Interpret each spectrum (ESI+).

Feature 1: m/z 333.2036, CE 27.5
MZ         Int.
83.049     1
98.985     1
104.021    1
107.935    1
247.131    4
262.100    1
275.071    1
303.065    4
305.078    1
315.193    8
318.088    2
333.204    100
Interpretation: Mass differences fit H2O to 315.193. Fragments with one fitting formula: 83.049 C5H7O+. No confident formula. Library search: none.

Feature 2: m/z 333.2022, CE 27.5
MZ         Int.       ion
55.055     11         C4H7+
82.066     8          C5H8N+
83.050     35         C5H7O+
85.089     20
100.076    9          C5H10NO+
102.092    32         C5H12NO+
110.061    9          C6H8NO+
111.044    15         C6H7O2+
125.060    17         C7H9O2+
128.071    65         C6H10NO2+
128.107    43         C7H14NO+
256.118    7          C12H18NO5+ loss of C3H11NO
301.176    49         C14H25N2O5+ loss of CH4O
333.202    100        C15H29N2O6+ (precursor)
Interpretation: Ion formula probably C15H29N2O6+.

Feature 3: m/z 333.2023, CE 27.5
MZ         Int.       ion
55.055     16         C4H7+
82.066     11         C5H8N+
83.050     36         C5H7O+
85.089     27
100.076    12         C5H10NO+
102.092    32         C5H12NO+
110.060    11         C6H8NO+
111.045    19         C6H7O2+
125.060    14         C7H9O2+
128.071    65         C6H10NO2+
128.107    42         C7H14NO+
301.176    55         C14H25N2O5+ loss of CH4O
315.176    10
333.204    100        C15H29N2O6+ (precursor)
Interpretation: Ion formula probably C15H29N2O6+.

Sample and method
Species named by the depositors: Amorpha fruticosa
MS platform: Q Exactive
Title: Reference metabolome of Amorpha fruticosa, several tissues, redundant spectra removed
